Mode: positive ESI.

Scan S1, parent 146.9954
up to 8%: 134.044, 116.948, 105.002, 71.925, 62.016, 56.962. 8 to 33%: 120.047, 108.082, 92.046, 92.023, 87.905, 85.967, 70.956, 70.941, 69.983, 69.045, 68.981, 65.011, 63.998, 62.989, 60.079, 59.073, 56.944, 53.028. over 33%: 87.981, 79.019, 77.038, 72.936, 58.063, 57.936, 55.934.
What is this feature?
Reads as inorganic or metal-containing ion. A better scan would help confirm this. RT = 25 s

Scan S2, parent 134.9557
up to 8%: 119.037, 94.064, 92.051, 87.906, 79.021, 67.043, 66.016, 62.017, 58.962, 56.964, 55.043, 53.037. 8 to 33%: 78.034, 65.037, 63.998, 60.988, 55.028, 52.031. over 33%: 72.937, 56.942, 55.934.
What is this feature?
Reads as iron adduct ion (FeC2H7OS+). RT = 30 s

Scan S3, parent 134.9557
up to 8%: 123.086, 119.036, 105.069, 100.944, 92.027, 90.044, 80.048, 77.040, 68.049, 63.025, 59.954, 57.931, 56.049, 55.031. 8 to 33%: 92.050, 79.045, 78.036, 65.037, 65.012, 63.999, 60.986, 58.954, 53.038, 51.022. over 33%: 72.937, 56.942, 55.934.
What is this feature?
Reads as iron adduct ion (FeC2H7OS+). RT = 27 s

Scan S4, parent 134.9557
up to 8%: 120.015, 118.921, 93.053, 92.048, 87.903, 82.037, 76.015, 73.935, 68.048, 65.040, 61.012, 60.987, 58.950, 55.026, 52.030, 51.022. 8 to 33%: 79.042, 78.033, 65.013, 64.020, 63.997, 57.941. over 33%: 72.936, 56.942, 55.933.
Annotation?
Reads as iron adduct ion (FeC2H7OS+). RT = 27 s

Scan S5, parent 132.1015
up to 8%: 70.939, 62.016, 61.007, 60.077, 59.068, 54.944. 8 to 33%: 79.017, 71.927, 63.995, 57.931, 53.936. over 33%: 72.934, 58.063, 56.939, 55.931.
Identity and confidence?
Tentative composition C6H14NO2+. A better scan would help confirm this. Much of the strong signal is not assigned to this ion. RT = 30 s

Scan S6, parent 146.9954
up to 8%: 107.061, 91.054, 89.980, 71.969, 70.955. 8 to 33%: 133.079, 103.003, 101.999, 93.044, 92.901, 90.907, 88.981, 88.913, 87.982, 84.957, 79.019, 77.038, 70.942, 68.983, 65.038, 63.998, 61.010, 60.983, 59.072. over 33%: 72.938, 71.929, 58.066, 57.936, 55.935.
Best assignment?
Reads as inorganic or metal-containing ion. A better scan would help confirm this. RT = 29 s

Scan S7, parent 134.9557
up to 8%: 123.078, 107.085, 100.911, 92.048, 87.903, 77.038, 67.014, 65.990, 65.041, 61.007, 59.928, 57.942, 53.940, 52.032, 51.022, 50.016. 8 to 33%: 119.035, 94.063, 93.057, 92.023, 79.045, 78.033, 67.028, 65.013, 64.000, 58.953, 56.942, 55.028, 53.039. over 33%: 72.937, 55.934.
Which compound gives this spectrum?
Reads as iron adduct ion (FeC2H7OS+). RT = 26 s

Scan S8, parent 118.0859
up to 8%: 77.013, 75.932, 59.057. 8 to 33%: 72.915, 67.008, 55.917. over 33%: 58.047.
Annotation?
Tentative composition C5H12NO2+. Much of the strong signal is not assigned to this ion. RT = 25 s

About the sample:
Organism listed for the study: Marine sponges, algae and tunicates
Study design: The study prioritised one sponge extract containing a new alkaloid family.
Preparation in this study: Ethanol extracts partitioned with n-BuOH, analysed by UPLC-QTOF-MS/MS (Agilent 6545); pure compounds run as authentic standards.
Material: marine sponge n-BuOH extract
Method: UPLC-QTOF MS/MS, Agilent 6545
Extract: n-BuOH partition of EtOH extract
Project: Marine Specimens Lab
